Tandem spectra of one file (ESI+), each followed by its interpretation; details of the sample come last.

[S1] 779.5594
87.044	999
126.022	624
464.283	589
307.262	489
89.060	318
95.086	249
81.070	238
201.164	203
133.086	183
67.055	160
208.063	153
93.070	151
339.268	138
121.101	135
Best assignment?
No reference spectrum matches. Formula: undetermined. Fragments with one fitting formula: 95.086 C7H11+, 89.060 C4H9O2+, 87.044 C4H7O2+, 81.070 C6H9+, 67.055 C5H7+. Possible markers: 89.060 (polyethylene glycol unit). Elutes at 8.0 min.

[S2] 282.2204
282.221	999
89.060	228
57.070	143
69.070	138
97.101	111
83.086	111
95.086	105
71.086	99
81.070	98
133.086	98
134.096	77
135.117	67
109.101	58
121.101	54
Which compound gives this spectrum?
The ion is C20H28N+. A better scan would help confirm this. Elutes at 8.0 min.
Candidates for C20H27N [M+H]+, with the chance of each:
- DBDPA, CC(C)(C)c1ccc(Nc2ccc(C(C)(C)C)cc2)cc1: 0.08
- N-phenyl-4-(2,4,4-trimethylpentan-2-yl)aniline, CC(C)(C)CC(C)(C)c1ccc(Nc2ccccc2)cc1: 0.04
- other: 0.88

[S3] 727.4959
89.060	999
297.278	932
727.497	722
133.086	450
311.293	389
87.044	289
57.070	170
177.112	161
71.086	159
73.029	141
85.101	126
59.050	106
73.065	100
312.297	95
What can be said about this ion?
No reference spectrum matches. Formula candidates: C40H71O11+ (score 0.22, explains 96%). Fragments with one fitting formula: 89.060 C4H9O2+, 87.044 C4H7O2+, 73.029 C3H5O2+, 71.086 C5H11+, 57.070 C4H9+. Possible markers: 89.060 (polyethylene glycol unit). Elutes at 8.2 min.

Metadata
Species: Homo sapiens
MS platform: Q Exactive
Study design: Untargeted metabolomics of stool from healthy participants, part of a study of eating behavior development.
Extract: ethanol-water (9:1)
Material: stool
Clinical group: healthy
Method: C18 RP-UHPLC, Q Exactive, positive mode
Study: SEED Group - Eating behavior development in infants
